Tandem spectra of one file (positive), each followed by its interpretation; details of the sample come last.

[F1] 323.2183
323.2188 999 C17H32NaO4+ (precursor)
291.2313 204
291.1952 62
263.2363 51
193.1217 65
149.1321 51 C11H17+
147.1160 51 C11H15+
135.1166 74 C10H15+
133.1007 62 C10H13+
123.1163 81 C9H15+
121.1007 95 C9H13+
119.0852 67 C9H11+
109.1008 109 C8H13+
107.0853 108 C8H11+
97.1008 69 C7H13+
95.0851 166 C7H11+
93.0695 82 C7H9+
83.0853 98 C6H11+
81.0696 112 C6H9+
69.0697 107 C5H9+
67.0541 69 C5H7+
57.0700 75 C4H9+
Interpretation: C17H32NaO4+; most likely C17H32O4 as [M+Na]+. No structure assigned. Another ion of the same compound would help confirm this. Confidence 0.87. Elutes at 692 s.

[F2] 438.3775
239.1479 610 C10H23O6+
195.1221 41 C8H19O5+
177.1115 104
151.0958 48 C6H15O4+
133.0854 588
89.0593 999
57.0699 31
Interpretation: C23H52NO6+; most likely C23H48O6 as [M+NH4]+. No structure assigned. Likely class: Organooxygen compounds. Confidence 0.90. Elutes at 695 s.
Ranked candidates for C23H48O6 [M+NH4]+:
- 0.20 2-[2-[2-[2-(2-tridecoxyethoxy)ethoxy]ethoxy]ethoxy]ethanol, CCCCCCCCCCCCCOCCOCCOCCOCCOCCO
- 0.11 CCCCCCCCCCCC(C)OCCOCCOCCOCCOCCO (in silico)
- 0.69 not listed

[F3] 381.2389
331.2619 123
321.2438 104
317.2109 99
293.2826 999
151.1114 114 C10H15O+
137.0961 114 C9H13O+
135.1168 152 C10H15+
133.1007 105 C10H13+
123.1164 214 C9H15+
121.1009 198 C9H13+
113.0957 380 C7H13O+
109.1007 309 C8H13+
107.0852 136 C8H11+
105.0694 79 C8H9+
97.1009 157 C7H13+
95.0852 367 C7H11+
83.0852 200 C6H11+
81.0694 363 C6H9+
69.0698 234 C5H9+
67.0541 159 C5H7+
57.0699 139 C4H9+
55.0544 132 C4H7+
Interpretation: C20H38KO4+; most likely C20H38O4 as [M+K]+. No structure assigned. Another ion of the same compound would help confirm this. Confidence 0.71. Elutes at 698 s.

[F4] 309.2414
309.2417 158 C19H33O3+ (precursor)
277.2151 999 C18H29O2+ (loss of CH4O)
179.1424 161 C12H19O+
151.1112 401 C10H15O+
147.1163 139 C11H15+
135.1163 146 C10H15+
133.1006 174 C10H13+
121.1007 192 C9H13+
119.0852 135 C9H11+
109.1008 273 C8H13+
107.0851 207 C8H11+
105.0694 157 C8H9+
99.0801 232 C6H11O+
95.0852 217 C7H11+
93.0695 295 C7H9+
83.0852 159 C6H11+
81.0696 366 C6H9+
79.0539 176 C6H7+
71.0854 282 C5H11+
69.0698 208 C5H9+
67.0542 272 C5H7+
57.0700 170 C4H9+
Interpretation: Likely the lipid FA 18:3;O methyl ester (C19H32O3, [M+H]+). Confidence 0.74. Elutes at 698 s.

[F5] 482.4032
283.1740 449 C12H27O7+
239.1480 39
195.1219 33
177.1114 165
133.0854 534
89.0593 999
71.0855 31
Interpretation: C25H56NO7+; most likely C25H52O7 as [M+NH4]+. No structure assigned. Confidence 0.89. Elutes at 699 s.
Ranked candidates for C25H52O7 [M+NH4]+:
- 0.27 CCCCCCCCCCCCCOCCOCCOCCOCCOCCOCCO
- 0.08 CCCCCCCCCCCC(C)OCCOCCOCCOCCOCCOCCO (in silico)
- 0.65 not listed

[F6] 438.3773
239.1480 616 C10H23O6+
195.1216 44 C8H19O5+
177.1116 93
151.0958 58 C6H15O4+
133.0854 595
89.0593 999
57.0699 35
Interpretation: C23H52NO6+; most likely C23H48O6 as [M+NH4]+. No structure assigned. Likely class: Organooxygen compounds. Confidence 0.89. Elutes at 701 s.
Ranked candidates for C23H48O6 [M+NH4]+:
- 0.20 2-[2-[2-[2-(2-tridecoxyethoxy)ethoxy]ethoxy]ethoxy]ethanol, CCCCCCCCCCCCCOCCOCCOCCOCCOCCO
- 0.11 CCCCCCCCCCCC(C)OCCOCCOCCOCCOCCO (in silico)
- 0.69 not listed

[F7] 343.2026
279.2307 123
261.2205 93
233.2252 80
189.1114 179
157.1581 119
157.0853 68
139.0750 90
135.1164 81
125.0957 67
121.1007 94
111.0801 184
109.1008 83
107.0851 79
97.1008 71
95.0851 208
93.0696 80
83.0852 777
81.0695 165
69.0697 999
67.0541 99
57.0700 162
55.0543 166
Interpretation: Tentative formulas, best first: C18H32O4P+ (score 0.12, explains 100%). By mass alone: 157.1581 C10H21O+, 157.0853 C8H13O3+, 139.0750 C8H11O2+, 135.1164 C10H15+, 125.0957 C8H13O+, 121.1007 C9H13+, 111.0801 C7H11O+, 109.1008 C8H13+, 107.0851 C8H11+, 97.1008 C7H13+, 95.0851 C7H11+, 93.0696 C7H9+, 83.0852 C6H11+, 81.0695 C6H9+, 69.0697 C5H9+, 67.0541 C5H7+, 57.0700 C4H9+, 55.0543 C4H7+. Elutes at 703 s.

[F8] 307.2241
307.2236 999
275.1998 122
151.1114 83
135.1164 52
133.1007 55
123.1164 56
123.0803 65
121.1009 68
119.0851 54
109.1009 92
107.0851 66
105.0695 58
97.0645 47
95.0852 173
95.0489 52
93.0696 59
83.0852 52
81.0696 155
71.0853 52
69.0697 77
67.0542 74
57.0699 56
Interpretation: By mass alone: 123.1164 C9H15+, 109.1009 C8H13+, 107.0851 C8H11+, 105.0695 C8H9+, 97.0645 C6H9O+, 95.0852 C7H11+, 95.0489 C6H7O+, 93.0696 C7H9+, 83.0852 C6H11+, 81.0696 C6H9+, 71.0853 C5H11+, 69.0697 C5H9+, 67.0542 C5H7+, 57.0699 C4H9+. Elutes at 708 s.

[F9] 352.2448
335.2927 31
292.2624 85
210.1091 83 C9H17NNaO3+
194.1145 539 C9H17NNaO2+
180.0985 104 C8H15NNaO2+
165.1116 120 C7H17O4+
150.0882 135 C7H13NNaO+
136.0730 40 C6H11NNaO+
122.0569 40
121.1006 36
113.0079 34
109.1007 55 C8H13+
108.0418 73 C4H7NNaO+
97.1008 32
95.0850 45 C7H11+
94.0260 222 C3H5NNaO+
83.0852 50 C6H11+
81.0695 60 C6H9+
81.0182 999 CH5O4+
69.0698 71 C5H9+
57.0699 38
Interpretation: C18H35NNaO4+; most likely C18H35NO4 as [M+Na]+. No structure assigned. Confidence 0.75. Elutes at 711 s.
Ranked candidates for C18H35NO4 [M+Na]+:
- 0.19 CCCCCCCCC1OOC(CCCCCCCC(N)=O)O1 (in silico)
- 0.81 not listed

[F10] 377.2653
377.2646 999 C21H38NaO4+ (precursor)
359.2943 6
347.2542 18 C20H36NaO3+ (loss of CH2O)
345.2762 9
195.1220 19
156.1376 114
135.1167 7
133.0853 18
123.1164 8 C9H15+
109.1005 12 C8H13+
105.0692 7 C8H9+
100.0752 22
97.1006 11 C7H13+
95.0850 16 C7H11+
89.0593 59
85.1007 8 C6H13+
83.0852 9 C6H11+
81.0694 7 C6H9+
71.0853 9 C5H11+
69.0695 18 C5H9+
67.0540 7 C5H7+
57.0700 167 C4H9+
Interpretation: C21H38NaO4+; most likely C21H38O4 as [M+Na]+. No structure assigned. A better scan would help confirm this. Confidence 0.83. Elutes at 715 s.
Ranked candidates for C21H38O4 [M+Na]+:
- 0.07 CCCCCC(C)(O)CCC1CCC(=O)C1CCCCCCC(=O)O
- 0.93 not listed

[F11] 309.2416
309.2437 486 C19H33O3+ (precursor)
277.2151 999 C18H29O2+ (loss of CH4O)
151.1112 335 C10H15O+
147.1163 251 C11H15+
135.1163 323 C10H15+
133.1006 259 C10H13+
125.0956 231 C8H13O+
121.1007 289 C9H13+
109.1008 506 C8H13+
107.0851 361 C8H11+
99.0801 273 C6H11O+
97.1007 328 C7H13+
95.0851 626 C7H11+
93.0695 437 C7H9+
83.0852 369 C6H11+
81.0695 646 C6H9+
79.0540 224 C6H7+
71.0854 355 C5H11+
69.0697 478 C5H9+
67.0541 472 C5H7+
57.0700 305 C4H9+
55.0544 233 C4H7+
Interpretation: A weak lead: FA 18:3;O methyl ester, C19H32O3, [M+H]+. Confidence 0.63. Elutes at 716 s.

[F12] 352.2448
210.1094 103 C9H17NNaO3+
194.1145 536 C9H17NNaO2+
192.0994 37
180.0986 92 C8H15NNaO2+
165.1118 150 C7H17O4+
150.0884 134 C7H13NNaO+
136.0732 37
122.0569 42 C5H9NNaO+
108.0416 56 C4H7NNaO+
95.0853 48 C7H11+
94.0260 182 C3H5NNaO+
81.0696 35
81.0182 999 CH5O4+
Interpretation: C18H35NNaO4+; most likely C18H35NO4 as [M+Na]+. No structure assigned. Confidence 0.77. Elutes at 718 s.
Ranked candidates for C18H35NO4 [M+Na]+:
- 0.19 CCCCCCCCC1OOC(CCCCCCCC(N)=O)O1 (in silico)
- 0.81 not listed

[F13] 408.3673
195.1220 999 C8H19O5+
177.1115 92
151.0957 65 C6H15O4+
133.0854 476
107.0698 115 C4H11O3+
89.0593 999
85.1009 45 C6H13+
71.0854 85 C5H11+
57.0700 104 C4H9+
Interpretation: [M+NH4]+ of C22H46O5; a weak lead is 2-[2-[2-(2-tetradecoxyethoxy)ethoxy]ethoxy]ethanol, CCCCCCCCCCCCCCOCCOCCOCCOCCO or something close to it. Confidence 0.64. Elutes at 720 s.
Ranked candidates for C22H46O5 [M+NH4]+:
- 0.64 2-[2-[2-(2-tetradecoxyethoxy)ethoxy]ethoxy]ethanol, CCCCCCCCCCCCCCOCCOCCOCCOCCO
- 0.36 not listed

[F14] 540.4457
327.2001 317 C14H31O8+
239.1481 37
177.1115 160
133.0854 658
89.0593 999
Interpretation: [M+NH4]+ of C28H58O8; a weak lead is CCCCCCCCCCCCCCOCCOCCOCCOCCOCCOCCOCCO or something close to it. Confidence 0.61. Elutes at 720 s.
Ranked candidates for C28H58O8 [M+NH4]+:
- 0.61 CCCCCCCCCCCCCCOCCOCCOCCOCCOCCOCCOCCO
- 0.39 not listed

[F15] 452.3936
434.3253 54
392.3144 129
317.1945 75
308.2567 57
255.1576 36
248.2362 35
239.1480 409 C10H23O6+
217.1063 55
198.1482 45 C11H20NO2+
195.1214 34
177.1111 61
173.0804 31
163.1322 170 C8H19O3+
157.0853 37
155.0696 203 C8H11O3+
151.0959 39
145.1218 125 C8H17O2+
133.0854 444
107.0698 60 C4H11O3+
101.0957 41 C6H13O+
89.0593 999
57.0700 75 C4H9+
Interpretation: C24H54NO6+; most likely C24H50O6 as [M+NH4]+. No structure assigned. Confidence 0.79. Elutes at 724 s.
Ranked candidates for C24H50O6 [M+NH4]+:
- 0.30 CCCCCCCCCCCCCCOCCOCCOCCOCCOCCO
- 0.09 CCCCCCCCCCOCCOCCOCCOCCOCCOCCCC
- 0.61 not listed

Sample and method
Source given for the study: environmental samples
Study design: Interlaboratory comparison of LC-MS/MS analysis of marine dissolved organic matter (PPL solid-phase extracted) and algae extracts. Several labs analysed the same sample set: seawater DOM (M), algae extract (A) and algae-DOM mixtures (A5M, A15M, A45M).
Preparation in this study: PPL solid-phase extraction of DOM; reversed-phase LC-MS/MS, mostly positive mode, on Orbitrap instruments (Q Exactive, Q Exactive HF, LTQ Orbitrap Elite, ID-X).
Sample: extract: PPL solid-phase extraction; method: laboratory 16; material: algae extract 45% in marine DOM
Title: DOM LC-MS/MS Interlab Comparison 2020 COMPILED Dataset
